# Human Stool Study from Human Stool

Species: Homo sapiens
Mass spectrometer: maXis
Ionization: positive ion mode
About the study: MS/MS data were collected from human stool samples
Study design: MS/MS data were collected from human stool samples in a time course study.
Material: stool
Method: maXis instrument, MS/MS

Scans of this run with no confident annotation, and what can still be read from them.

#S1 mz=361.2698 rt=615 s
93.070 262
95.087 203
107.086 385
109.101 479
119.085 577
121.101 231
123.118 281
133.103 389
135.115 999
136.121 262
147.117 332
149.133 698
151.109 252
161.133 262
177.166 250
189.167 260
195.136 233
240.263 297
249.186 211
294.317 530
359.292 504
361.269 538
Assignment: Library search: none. Tentative formulas, best first: C18H37N2O5+, score 0.12. Fragments with one fitting formula: 95.087 C7H11+.

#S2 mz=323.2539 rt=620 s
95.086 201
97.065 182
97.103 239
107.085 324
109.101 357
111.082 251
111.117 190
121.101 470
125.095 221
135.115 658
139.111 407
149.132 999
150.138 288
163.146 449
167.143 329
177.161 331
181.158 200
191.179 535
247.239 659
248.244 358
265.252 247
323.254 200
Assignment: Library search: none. Formula: undetermined. Fragments with one fitting formula: 111.117 C8H15+, 97.103 C7H13+.

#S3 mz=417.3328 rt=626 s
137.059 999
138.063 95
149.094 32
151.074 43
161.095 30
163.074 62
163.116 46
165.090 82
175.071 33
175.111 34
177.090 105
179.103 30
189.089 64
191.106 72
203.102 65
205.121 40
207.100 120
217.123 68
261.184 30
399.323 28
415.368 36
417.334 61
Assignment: Tentative composition C27H45O3+. This scan alone may not settle the call.
Annotated peaks: 137.059 C8H9O2+; 151.074 C9H11O2+; 163.074 C10H11O2+; 165.090 C10H13O2+; 177.090 C11H13O2+; 191.106 C12H15O2+; 207.100 C12H15O3+; 217.123 C14H17O2+; 417.334 precursor

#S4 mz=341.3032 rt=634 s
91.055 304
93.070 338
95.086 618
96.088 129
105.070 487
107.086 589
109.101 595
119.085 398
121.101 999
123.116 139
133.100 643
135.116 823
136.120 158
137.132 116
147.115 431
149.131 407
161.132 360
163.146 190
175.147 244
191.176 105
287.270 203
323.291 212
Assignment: Ion C21H41O3+, likely [M+H]+ of C21H40O3; structure open. This scan alone may not settle the call.
Annotated peaks: 91.055 C7H7+; 93.070 C7H9+; 95.086 C7H11+; 105.070 C8H9+; 107.086 C8H11+; 109.101 C8H13+; 119.085 C9H11+; 121.101 C9H13+; 123.116 C9H15+; 133.100 C10H13+; 135.116 C10H15+; 137.132 C10H17+; 149.131 C11H17+ (loss of C10H24O3); 161.132 C12H17+ (loss of C9H24O3)

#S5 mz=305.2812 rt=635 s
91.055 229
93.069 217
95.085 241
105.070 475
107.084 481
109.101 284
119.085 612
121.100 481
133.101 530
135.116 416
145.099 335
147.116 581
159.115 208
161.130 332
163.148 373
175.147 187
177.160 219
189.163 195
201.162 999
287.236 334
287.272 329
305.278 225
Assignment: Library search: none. Tentative formulas, best first: C16H37N2O3+, score 0.09. Losses from the precursor: H2O to 287.272.

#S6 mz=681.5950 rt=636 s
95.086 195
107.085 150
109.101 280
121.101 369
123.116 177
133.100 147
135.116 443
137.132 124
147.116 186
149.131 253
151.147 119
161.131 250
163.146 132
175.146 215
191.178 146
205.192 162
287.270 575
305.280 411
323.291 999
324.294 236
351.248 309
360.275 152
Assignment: Ion formula C42H81O6+; adduct and structure open. Much of the strong signal is not assigned to this ion.

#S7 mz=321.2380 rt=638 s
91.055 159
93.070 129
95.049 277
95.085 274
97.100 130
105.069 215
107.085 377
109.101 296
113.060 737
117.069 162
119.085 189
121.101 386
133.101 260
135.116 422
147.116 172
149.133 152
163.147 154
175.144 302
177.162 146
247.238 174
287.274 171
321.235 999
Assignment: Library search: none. Tentative formulas, best first: C15H33N2O5+, score 0.19. Losses from the precursor: C2H2O3 to 247.238. Fragments with one fitting formula: 97.100 C7H13+.

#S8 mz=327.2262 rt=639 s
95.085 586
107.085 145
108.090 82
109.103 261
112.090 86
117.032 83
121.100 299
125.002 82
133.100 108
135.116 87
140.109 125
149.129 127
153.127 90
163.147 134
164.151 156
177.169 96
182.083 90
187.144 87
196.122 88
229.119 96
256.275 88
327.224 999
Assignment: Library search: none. Tentative formulas, best first: C17H31N2O4+, score 0.11. Fragments with one fitting formula: 109.103 C8H13+.

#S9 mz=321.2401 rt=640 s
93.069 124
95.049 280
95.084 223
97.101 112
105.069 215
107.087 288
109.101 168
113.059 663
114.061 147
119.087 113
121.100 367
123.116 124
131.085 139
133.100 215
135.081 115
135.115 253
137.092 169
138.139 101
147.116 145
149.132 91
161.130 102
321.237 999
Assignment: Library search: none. Tentative formulas, best first: C15H33N2O5+, score 0.23; C20H33O3+, score 0.16. Fragments with one fitting formula: 107.087 C8H11+, 97.101 C7H13+.

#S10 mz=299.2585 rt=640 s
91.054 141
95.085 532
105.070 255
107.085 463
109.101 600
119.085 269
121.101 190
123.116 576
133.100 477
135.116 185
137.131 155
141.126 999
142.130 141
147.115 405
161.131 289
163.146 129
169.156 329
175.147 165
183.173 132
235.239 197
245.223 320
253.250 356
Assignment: Tentative composition C18H35O3+.
Annotated peaks: 91.054 C7H7+; 95.085 C7H11+; 105.070 C8H9+ (loss of C10H26O3); 107.085 C8H11+ (loss of C10H24O3); 109.101 C8H13+ (loss of C10H22O3); 119.085 C9H11+ (loss of C9H24O3); 121.101 C9H13+ (loss of C9H22O3); 123.116 C9H15+ (loss of C9H20O3); 133.100 C10H13+ (loss of C8H22O3); 135.116 C10H15+ (loss of C8H20O3); 141.126 C9H17O+ (loss of C9H18O2); 147.115 C11H15+ (loss of C7H20O3); 183.173 C12H23O+ (loss of C6H12O2)

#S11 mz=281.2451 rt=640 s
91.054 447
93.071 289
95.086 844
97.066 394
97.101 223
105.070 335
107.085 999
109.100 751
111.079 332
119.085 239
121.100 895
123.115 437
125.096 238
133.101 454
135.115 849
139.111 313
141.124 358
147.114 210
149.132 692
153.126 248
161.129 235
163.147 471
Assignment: Tentative composition C18H33O2+. This scan alone may not settle the call.
Annotated peaks: 91.054 C7H7+ (loss of C11H26O2); 93.071 C7H9+ (loss of C11H24O2); 95.086 C7H11+ (loss of C11H22O2); 97.066 C6H9O+ (loss of C12H24O); 97.101 C7H13+ (loss of C11H20O2); 105.070 C8H9+ (loss of C10H24O2); 107.085 C8H11+ (loss of C10H22O2); 109.100 C8H13+ (loss of C10H20O2); 119.085 C9H11+ (loss of C9H22O2); 121.100 C9H13+ (loss of C9H20O2); 125.096 C8H13O+ (loss of C10H20O); 133.101 C10H13+ (loss of C8H20O2); 139.111 C9H15O+ (loss of C9H18O); 149.132 C11H17+ (loss of C7H16O2)

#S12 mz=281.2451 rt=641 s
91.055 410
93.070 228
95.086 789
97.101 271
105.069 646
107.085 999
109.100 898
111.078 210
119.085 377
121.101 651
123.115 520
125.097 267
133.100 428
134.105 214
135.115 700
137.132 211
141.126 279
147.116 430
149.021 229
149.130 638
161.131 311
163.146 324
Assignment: Ion formula C18H33O2+; adduct and structure open. This scan alone may not settle the call.
Annotated peaks: 91.055 C7H7+ (loss of C11H26O2); 93.070 C7H9+ (loss of C11H24O2); 95.086 C7H11+ (loss of C11H22O2); 97.101 C7H13+ (loss of C11H20O2); 105.069 C8H9+ (loss of C10H24O2); 107.085 C8H11+ (loss of C10H22O2); 109.100 C8H13+ (loss of C10H20O2); 119.085 C9H11+ (loss of C9H22O2); 121.101 C9H13+ (loss of C9H20O2); 123.115 C9H15+ (loss of C9H18O2); 125.097 C8H13O+ (loss of C10H20O); 133.100 C10H13+ (loss of C8H20O2); 137.132 C10H17+ (loss of C8H16O2); 147.116 C11H15+ (loss of C7H18O2)

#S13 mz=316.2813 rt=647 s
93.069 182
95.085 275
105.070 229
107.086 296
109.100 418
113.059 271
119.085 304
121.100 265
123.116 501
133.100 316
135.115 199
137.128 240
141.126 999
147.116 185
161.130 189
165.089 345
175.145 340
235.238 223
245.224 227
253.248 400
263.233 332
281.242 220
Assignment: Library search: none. Formula: undetermined. Losses from the precursor: H2O + NH3 to 281.242.

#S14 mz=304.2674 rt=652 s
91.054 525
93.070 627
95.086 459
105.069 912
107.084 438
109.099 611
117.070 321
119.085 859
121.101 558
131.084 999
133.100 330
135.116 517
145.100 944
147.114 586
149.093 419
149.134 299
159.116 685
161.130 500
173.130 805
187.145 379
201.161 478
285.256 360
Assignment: Tentative composition C20H34NO+.

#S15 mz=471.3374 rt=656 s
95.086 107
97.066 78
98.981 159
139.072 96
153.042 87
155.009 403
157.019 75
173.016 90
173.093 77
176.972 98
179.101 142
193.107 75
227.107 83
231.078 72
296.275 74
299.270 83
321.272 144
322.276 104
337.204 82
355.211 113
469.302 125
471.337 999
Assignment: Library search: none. Formula: undetermined. Fragments with one fitting formula: 95.086 C7H11+.

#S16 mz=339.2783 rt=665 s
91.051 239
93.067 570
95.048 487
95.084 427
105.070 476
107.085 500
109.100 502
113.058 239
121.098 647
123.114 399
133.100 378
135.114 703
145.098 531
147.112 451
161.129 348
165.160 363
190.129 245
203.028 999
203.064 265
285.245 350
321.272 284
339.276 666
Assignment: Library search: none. Formula: undetermined. Losses from the precursor: 3 H2O to 285.245. Fragments with one fitting formula: 147.112 C6H15N2O2+.

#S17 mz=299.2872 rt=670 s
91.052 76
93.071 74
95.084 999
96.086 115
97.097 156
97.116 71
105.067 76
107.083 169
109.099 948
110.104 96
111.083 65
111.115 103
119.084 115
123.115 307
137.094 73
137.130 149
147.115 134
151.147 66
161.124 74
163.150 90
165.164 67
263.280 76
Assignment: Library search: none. Formula: undetermined. Fragments with one fitting formula: 93.071 C7H9+.

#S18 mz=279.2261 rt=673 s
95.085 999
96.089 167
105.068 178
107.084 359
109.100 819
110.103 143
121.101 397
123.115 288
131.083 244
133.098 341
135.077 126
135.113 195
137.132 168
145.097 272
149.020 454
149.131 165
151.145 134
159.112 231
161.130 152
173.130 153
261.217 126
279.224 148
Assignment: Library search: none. Formula: undetermined. Losses from the precursor: H2O to 261.217.

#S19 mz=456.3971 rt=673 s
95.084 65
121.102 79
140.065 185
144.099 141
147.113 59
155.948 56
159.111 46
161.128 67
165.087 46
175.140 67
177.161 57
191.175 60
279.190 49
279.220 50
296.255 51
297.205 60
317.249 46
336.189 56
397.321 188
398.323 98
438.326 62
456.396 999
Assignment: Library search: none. Formula: undetermined. Losses from the precursor: C3H9N to 397.321.

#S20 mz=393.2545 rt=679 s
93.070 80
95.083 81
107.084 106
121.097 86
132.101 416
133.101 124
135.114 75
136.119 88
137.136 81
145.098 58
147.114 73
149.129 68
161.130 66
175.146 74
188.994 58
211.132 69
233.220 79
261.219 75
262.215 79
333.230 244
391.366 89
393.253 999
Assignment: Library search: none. Formula: undetermined. Losses from the precursor: C2H4O2 to 333.230.

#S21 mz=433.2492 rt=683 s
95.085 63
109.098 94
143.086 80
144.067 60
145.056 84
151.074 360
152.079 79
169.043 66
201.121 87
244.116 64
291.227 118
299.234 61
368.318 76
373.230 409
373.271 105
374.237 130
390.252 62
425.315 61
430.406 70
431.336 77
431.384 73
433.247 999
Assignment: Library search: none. Formula: undetermined. Losses from the precursor: C2H4O2 to 373.230.

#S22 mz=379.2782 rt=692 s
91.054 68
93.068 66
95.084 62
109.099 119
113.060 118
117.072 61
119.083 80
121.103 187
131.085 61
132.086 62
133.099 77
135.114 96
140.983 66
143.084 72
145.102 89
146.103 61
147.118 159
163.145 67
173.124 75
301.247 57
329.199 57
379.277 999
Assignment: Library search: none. Formula: undetermined. Fragments with one fitting formula: 121.103 C9H13+.
